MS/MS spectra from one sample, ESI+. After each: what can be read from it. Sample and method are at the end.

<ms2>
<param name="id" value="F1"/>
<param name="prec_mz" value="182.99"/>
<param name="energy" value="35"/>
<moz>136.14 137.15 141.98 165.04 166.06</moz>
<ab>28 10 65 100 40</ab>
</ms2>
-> Reads as inorganic or metal-containing ion. This scan alone may not settle the call. RT = 719 s

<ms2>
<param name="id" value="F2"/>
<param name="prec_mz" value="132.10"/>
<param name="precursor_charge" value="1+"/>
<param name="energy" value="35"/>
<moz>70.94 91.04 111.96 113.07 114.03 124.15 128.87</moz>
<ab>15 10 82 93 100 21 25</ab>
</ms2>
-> Tentative composition C6H14NO2+. RT = 727 s

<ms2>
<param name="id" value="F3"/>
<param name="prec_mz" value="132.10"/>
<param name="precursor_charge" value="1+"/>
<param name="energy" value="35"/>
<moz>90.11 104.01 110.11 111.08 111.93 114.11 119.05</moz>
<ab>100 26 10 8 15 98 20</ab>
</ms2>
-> Tentative composition C6H14NO2+. RT = 754 s

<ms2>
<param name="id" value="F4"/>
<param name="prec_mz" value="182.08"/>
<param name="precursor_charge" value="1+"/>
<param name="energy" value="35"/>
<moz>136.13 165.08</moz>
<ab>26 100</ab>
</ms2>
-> Tentative composition C9H12NO3+. This scan alone may not settle the call. RT = 735 s

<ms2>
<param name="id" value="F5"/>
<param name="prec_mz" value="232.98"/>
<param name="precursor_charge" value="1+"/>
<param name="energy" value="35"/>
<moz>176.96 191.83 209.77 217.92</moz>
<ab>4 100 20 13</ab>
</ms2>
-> Reads as inorganic or metal-containing ion. This scan alone may not settle the call. RT = 728 s

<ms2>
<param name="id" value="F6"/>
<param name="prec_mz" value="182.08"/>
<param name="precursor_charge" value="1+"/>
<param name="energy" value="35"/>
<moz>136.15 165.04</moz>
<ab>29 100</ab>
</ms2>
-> The ion is C9H12NO3+. This scan alone may not settle the call. RT = 749 s

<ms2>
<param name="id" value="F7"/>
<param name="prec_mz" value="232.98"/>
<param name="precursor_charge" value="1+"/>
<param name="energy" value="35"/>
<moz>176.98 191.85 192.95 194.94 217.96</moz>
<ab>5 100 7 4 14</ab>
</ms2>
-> Reads as inorganic or metal-containing ion. This scan alone may not settle the call. RT = 769 s

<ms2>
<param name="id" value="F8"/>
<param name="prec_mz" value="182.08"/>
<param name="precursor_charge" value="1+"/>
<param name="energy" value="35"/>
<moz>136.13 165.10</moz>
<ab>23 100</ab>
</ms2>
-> The ion is C9H12NO3+. This scan alone may not settle the call. RT = 737 s

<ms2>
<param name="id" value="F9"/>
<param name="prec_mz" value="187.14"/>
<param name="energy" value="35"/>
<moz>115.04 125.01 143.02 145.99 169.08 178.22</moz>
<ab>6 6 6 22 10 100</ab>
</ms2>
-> Reads as multiply charged ion. Another ion of the same compound would help confirm this. RT = 739 s

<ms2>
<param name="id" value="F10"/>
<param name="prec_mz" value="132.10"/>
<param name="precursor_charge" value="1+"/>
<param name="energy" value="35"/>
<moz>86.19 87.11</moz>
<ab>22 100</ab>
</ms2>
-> Tentative composition C6H14NO2+. This scan alone may not settle the call. RT = 729 s

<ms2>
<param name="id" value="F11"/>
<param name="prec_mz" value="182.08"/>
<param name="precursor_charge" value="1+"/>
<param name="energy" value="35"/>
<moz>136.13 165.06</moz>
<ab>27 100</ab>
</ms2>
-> The ion is C9H12NO3+. RT = 723 s

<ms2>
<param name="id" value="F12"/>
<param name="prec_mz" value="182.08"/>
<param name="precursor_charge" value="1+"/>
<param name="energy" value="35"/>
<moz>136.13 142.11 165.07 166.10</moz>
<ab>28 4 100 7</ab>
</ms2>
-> The ion is C9H12NO3+. This scan alone may not settle the call. RT = 742 s

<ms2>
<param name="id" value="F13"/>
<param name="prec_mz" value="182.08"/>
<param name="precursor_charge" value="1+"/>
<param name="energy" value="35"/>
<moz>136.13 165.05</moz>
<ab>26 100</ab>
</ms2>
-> The ion is C9H12NO3+. This scan alone may not settle the call. RT = 725 s

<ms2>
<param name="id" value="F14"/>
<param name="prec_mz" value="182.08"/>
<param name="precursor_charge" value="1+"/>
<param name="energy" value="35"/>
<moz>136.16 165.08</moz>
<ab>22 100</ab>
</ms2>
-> Tentative composition C9H12NO3+. This scan alone may not settle the call. RT = 739 s

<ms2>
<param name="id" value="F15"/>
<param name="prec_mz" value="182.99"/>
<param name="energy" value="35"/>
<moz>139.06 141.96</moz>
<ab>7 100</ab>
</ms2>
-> Reads as inorganic or metal-containing ion. RT = 808 s

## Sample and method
Listed for the study as a whole: Physcomitrium patens, blank sample
Acquired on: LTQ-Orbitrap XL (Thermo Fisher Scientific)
Sample metadata: organism: Physcomitrium patens; strain: Gransden; treatment: control; tissue: gametophore
Data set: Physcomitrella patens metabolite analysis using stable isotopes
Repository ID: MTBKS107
